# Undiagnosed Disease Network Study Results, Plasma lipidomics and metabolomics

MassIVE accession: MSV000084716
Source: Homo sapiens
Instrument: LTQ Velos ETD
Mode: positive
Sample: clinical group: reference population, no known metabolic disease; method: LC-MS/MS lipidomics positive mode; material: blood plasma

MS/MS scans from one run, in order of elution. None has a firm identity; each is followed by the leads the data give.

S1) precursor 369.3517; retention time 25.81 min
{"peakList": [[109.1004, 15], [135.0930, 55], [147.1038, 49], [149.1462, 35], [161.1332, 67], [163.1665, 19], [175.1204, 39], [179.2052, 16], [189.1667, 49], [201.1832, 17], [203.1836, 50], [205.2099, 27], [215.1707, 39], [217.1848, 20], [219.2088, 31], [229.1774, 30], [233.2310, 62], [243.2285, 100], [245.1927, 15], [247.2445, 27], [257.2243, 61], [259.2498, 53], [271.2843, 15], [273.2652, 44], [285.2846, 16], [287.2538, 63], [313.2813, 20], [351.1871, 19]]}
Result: Ion formula probably C27H45+. This scan alone may not settle the call. Some main peaks are unassigned, so the spectrum may be mixed.

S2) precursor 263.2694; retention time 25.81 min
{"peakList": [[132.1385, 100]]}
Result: Ion formula probably C14H35N2O2+. (p = 0.74).
Assigned peaks: 132.1385 C7H18NO+

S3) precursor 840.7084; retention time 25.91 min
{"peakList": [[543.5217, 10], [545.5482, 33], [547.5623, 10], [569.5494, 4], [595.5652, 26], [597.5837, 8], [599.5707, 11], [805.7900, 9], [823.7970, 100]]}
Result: Ion formula probably C53H94NO6+. This scan alone may not settle the call. Some main peaks are unassigned, so the spectrum may be mixed.

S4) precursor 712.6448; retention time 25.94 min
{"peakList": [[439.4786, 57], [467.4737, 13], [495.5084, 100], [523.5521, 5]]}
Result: Ion formula C43H86NO6+; adduct and structure open. This scan alone may not settle the call. Some main peaks are unassigned, so the spectrum may be mixed.

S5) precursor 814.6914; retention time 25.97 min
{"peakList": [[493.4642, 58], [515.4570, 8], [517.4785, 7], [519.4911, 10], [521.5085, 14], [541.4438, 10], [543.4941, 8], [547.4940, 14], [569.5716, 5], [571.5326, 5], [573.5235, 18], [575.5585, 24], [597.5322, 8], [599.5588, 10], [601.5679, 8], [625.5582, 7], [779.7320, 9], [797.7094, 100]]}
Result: Ion formula probably C51H92NO6+. This scan alone may not settle the call.

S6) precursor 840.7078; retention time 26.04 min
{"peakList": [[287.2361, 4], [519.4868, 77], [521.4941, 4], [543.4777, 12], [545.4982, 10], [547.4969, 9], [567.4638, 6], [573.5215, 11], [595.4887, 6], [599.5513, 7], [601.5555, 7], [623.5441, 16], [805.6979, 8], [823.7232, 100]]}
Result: Ion formula probably C53H94NO6+.

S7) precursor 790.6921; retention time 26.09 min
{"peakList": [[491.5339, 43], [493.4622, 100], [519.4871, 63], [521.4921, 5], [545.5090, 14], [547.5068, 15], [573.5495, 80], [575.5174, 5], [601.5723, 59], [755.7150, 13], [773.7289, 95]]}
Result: Ion formula C49H92NO6+; adduct and structure open. This scan alone may not settle the call.

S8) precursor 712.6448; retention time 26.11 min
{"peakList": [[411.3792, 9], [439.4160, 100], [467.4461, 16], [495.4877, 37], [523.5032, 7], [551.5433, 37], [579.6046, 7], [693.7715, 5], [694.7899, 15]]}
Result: Ion C43H86NO6+, likely [M+NH4]+ of C43H82O6; structure open. Class: Glycerolipids. (p = 0.89).
Assigned peaks: 467.4461 C30H59O3+ | 439.4160 C28H55O3+
